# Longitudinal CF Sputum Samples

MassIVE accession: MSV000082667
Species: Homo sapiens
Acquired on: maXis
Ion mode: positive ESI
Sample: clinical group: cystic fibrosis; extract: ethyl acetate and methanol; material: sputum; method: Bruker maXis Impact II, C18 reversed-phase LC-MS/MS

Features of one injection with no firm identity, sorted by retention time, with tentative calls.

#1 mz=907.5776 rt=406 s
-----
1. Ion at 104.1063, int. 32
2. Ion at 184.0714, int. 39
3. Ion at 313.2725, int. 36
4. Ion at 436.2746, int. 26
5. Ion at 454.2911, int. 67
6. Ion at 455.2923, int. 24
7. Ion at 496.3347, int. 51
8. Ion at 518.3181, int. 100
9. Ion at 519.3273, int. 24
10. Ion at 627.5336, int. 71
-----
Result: Best ion formula, uncertain: C42H89N2O14P2+. This scan alone may not settle the call.
Annotated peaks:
  104.1063 C5H14NO+
  313.2725 C19H37O3+
  454.2911 C21H45NO7P+

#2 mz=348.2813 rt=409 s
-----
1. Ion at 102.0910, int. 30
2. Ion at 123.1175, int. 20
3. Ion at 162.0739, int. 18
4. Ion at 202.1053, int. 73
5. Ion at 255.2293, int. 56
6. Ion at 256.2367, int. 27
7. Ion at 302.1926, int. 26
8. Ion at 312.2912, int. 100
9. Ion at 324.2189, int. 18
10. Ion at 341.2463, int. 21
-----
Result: Small ions: 102.0910 C5H12NO+. No confident formula. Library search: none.

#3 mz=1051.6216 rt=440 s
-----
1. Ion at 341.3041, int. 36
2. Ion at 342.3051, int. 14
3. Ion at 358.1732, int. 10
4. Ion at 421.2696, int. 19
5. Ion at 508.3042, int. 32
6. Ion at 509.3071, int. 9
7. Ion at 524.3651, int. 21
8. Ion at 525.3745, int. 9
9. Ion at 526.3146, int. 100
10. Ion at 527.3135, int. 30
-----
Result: The ion is C48H97N2O18P2+. Much of the strong signal is not assigned to this ion.

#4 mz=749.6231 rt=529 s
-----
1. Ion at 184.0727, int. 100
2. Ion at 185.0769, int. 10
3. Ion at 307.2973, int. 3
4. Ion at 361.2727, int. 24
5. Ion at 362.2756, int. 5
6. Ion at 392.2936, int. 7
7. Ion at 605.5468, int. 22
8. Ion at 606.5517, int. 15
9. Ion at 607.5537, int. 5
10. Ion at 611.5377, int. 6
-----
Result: A weak lead: PC O-34:0, C42H86NO7P, [M+H]+. What was isolated is the M+1 isotope of that ion.

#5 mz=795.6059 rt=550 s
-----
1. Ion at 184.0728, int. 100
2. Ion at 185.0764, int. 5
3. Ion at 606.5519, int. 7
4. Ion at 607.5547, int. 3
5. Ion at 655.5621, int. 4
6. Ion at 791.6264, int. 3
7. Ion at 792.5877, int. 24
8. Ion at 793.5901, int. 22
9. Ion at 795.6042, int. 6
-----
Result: A weak lead: PC O-38:5, C46H84NO7P, [M+H]+. What was isolated is the M+1 isotope of that ion.

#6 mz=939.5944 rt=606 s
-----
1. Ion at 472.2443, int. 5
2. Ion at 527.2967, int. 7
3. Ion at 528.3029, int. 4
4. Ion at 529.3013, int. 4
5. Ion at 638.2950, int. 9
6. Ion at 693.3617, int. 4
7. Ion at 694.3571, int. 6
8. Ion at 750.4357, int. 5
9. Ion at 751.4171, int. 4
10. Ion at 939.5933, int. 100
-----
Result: Best ion formula, uncertain: C56H84NaO10+. This ion alone may not settle the call.

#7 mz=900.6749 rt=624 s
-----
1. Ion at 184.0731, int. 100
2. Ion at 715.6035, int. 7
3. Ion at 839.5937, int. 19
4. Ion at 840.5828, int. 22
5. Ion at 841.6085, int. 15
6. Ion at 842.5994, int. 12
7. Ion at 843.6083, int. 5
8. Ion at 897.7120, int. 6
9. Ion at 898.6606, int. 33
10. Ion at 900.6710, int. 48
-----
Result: A weak lead: PC 46:7, C54H94NO8P, [M+H-H2O]+. What was isolated is the M+2 isotope of that ion.

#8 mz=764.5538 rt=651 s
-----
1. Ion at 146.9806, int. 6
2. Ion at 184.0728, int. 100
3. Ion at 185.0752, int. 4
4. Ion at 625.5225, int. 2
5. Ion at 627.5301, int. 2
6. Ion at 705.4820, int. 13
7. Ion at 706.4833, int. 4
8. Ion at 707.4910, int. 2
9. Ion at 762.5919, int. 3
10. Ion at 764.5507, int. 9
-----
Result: Best ion formula, uncertain: C42H80NNaO7P+.
Annotated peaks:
  146.9806 C2H5NaO4P+
  705.4820 C39H71NaO7P+ loss of C3H9N
  764.5507 C42H80NNaO7P+ (precursor)

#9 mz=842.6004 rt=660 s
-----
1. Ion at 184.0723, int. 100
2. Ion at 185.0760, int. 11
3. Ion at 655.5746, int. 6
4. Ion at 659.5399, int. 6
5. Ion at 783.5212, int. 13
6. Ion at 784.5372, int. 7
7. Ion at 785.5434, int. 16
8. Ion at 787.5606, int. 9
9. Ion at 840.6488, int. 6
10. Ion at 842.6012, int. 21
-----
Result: Best ion formula, uncertain: C48H86NNaO7P+. This ion alone may not settle the call.
Annotated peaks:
  785.5434 C45H79NaO7P+ loss of C3H7N
  842.6012 C48H86NNaO7P+ (precursor)

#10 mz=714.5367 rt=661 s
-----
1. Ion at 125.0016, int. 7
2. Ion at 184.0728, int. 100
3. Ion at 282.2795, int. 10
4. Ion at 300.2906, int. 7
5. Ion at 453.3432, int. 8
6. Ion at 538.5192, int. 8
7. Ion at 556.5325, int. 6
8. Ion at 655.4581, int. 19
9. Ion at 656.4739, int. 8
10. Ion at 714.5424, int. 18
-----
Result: Best ion formula, uncertain: C38H78NNaO7P+. This ion alone may not settle the call.
Annotated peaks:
  538.5192 C34H68NO3+ loss of C4H10NaO4P
  714.5424 C38H78NNaO7P+ (precursor)

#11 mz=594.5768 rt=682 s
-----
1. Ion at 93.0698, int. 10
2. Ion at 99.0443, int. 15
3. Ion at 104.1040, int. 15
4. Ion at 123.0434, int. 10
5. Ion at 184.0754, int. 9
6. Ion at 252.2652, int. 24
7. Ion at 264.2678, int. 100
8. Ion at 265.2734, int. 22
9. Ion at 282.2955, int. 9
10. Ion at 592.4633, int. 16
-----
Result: Small ions: 123.0434 C7H7O2+, 93.0698 C7H9+. No confident formula. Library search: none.

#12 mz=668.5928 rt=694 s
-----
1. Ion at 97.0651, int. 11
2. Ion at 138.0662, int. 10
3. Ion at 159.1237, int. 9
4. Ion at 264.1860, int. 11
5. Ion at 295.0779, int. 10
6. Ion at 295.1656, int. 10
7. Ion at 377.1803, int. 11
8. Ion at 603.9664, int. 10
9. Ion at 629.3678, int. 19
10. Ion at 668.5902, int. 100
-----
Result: Best ion formula, uncertain: C42H79NNaO3+. This ion alone may not settle the call.

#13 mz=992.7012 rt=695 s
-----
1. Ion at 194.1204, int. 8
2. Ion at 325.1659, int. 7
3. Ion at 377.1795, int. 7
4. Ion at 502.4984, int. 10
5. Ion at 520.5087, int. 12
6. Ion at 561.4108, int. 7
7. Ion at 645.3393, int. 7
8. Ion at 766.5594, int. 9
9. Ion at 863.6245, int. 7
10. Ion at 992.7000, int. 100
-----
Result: Best ion formula, uncertain: C54H99NNaO13+. This ion alone may not settle the call.

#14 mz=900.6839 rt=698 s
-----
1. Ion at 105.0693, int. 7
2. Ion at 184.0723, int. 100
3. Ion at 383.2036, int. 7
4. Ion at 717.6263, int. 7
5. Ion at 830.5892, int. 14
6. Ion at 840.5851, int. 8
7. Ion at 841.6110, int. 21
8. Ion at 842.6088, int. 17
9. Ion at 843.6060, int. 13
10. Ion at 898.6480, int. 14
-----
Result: Losses from the precursor: C3H9N to 841.6110. Small ions: 105.0693 C8H9+. No confident formula. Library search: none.

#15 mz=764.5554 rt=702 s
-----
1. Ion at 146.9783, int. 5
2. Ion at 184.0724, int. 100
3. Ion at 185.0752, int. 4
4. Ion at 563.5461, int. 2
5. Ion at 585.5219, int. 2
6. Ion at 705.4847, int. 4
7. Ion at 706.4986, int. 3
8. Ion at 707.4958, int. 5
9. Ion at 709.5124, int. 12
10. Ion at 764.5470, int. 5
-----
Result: Best ion formula, uncertain: C42H80NNaO7P+.
Annotated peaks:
  707.4958 C39H73NaO7P+ loss of C3H7N
  764.5470 C42H80NNaO7P+ (precursor)

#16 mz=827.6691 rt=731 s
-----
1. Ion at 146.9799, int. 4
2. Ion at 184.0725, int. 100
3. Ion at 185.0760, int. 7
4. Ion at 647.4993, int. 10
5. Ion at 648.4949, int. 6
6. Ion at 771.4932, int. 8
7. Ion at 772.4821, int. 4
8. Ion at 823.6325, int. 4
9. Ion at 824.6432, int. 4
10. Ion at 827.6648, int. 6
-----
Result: A weak lead: PC O-40:3, C48H92NO7P, [M+H]+. What was isolated is the M+1 isotope of that ion.

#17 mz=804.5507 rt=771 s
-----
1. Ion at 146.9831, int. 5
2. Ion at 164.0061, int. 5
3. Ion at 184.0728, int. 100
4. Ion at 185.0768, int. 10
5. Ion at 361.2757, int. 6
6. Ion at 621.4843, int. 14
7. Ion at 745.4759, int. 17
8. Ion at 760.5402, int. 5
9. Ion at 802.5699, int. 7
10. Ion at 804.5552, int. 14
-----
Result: Likely the lipid PC 38:7 (C46H78NO8P, [M+H]+).
Annotated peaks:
  146.9831 C4H4O4P+
  745.4759 C43H70O8P+ loss of C3H9N
  804.5552 C46H79NO8P+ (precursor)

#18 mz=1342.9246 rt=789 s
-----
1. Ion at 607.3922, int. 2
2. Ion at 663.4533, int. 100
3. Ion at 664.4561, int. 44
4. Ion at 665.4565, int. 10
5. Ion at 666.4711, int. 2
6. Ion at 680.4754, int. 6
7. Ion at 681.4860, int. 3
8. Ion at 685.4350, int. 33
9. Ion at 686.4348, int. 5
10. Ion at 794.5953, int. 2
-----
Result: Best ion formula, uncertain: C84H130NO8P2+. This ion alone may not settle the call. Much of the strong signal is not assigned to this ion.

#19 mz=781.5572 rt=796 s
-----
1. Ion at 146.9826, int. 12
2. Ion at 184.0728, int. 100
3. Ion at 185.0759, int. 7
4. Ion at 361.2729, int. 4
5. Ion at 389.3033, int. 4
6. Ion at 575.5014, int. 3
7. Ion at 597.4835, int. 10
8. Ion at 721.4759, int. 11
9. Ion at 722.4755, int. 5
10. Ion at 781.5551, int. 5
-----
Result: A weak lead: PC 36:5, C44H78NO8P, [M+H]+. What was isolated is the M+1 isotope of that ion.

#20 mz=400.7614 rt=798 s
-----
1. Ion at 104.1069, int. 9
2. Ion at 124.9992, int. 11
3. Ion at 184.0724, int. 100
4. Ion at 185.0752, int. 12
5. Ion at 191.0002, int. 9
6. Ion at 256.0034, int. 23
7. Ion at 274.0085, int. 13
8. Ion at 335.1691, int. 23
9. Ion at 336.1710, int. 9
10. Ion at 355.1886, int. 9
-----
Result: Small ions: 104.1069 C5H14NO+. No confident formula. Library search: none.

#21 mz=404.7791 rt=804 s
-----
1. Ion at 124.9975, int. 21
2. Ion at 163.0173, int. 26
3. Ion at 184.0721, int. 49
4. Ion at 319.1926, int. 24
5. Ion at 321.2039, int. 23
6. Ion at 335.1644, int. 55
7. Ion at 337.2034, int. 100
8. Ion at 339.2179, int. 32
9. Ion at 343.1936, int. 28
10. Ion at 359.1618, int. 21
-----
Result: No confident formula. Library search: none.
